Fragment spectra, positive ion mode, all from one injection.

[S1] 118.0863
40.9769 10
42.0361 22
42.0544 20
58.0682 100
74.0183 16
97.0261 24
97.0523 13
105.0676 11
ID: Ion formula probably C5H12NO2+. Some main peaks are unassigned, so the spectrum may be mixed. It comes off at 0.1 min.

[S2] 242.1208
42.9905 6
51.9072 11
51.9776 7
92.0675 6
93.0563 13 C6H7N+•
93.1177 6
106.0673 100 C4H12NS+
106.1192 8
134.0494 15
145.8877 5
150.9330 8
152.8658 6
196.0848 7
201.1285 8
231.8657 6
ID: Ion formula probably C12H20NO2S+. Class: Benzene and substituted derivatives. A better scan would help confirm this. (p = 0.75). It comes off at 0.4 min.

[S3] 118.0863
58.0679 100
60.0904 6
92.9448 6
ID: Composition C5H12NO2+; not identified further. Some main peaks are unassigned, so the spectrum may be mixed. It comes off at 0.5 min.

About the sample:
Preparation in this study: Tissue extracted with acetonitrile:isopropanol:water (3:3:2), dried and resuspended in 50% acetonitrile; Q-TOF LC-MS/MS, positive mode.
Study design: Weanling rodents were fed a zinc-deficient, zinc-sufficient control, or zinc-replenished diet, and esophageal epithelium metabolites were profiled. The study asks how zinc status changes esophagus metabolites. This run is a pooled quality control injection.
Sample metadata: method: Q-TOF LC-MS/MS positive mode; run type: pooled QC
Title: Metabolomics Workbench ST000330 - GNPS - Effects of Zinc on GI tract metabolites (Part 1: Esophagus)
